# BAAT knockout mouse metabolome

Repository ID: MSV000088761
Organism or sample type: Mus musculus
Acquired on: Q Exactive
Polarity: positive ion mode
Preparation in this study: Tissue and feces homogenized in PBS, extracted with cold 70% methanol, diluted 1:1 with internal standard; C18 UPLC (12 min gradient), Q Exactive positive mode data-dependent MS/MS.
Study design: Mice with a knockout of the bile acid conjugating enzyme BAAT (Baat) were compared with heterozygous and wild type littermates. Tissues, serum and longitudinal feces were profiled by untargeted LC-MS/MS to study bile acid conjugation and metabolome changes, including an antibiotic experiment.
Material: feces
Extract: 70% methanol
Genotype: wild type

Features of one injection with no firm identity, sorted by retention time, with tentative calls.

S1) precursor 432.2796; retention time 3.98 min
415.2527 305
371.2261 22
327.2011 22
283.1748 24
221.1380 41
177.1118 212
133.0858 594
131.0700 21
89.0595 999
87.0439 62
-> Mass differences fit NH3 to 415.2527. [M+NH4]+ of C18H38O10, probably Nonaethylene glycol, OCCOCCOCCOCCOCCOCCOCCOCCOCCO. Confidence 0.88.
Candidates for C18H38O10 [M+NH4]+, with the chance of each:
- Nonaethylene glycol, OCCOCCOCCOCCOCCOCCOCCOCCOCCO: 0.88
- none of these: 0.12

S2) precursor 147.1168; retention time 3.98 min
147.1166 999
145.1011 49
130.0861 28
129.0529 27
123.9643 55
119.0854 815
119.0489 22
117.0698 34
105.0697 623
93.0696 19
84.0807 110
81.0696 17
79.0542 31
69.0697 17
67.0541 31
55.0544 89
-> Mass differences fit C2H4 to 119.0854, C3H6 to 105.0697. Fragments with one fitting formula: 119.0854 C9H11+, 105.0697 C8H9+, 55.0544 C4H7+.

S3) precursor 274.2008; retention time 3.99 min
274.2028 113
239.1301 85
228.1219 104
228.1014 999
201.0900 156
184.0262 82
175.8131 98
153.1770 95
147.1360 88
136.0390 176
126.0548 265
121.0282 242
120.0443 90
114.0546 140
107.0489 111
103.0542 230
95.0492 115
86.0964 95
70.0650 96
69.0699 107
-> Fragments with one fitting formula: 114.0546 C5H8NO2+, 70.0650 C4H8N+, 69.0699 C5H9+.
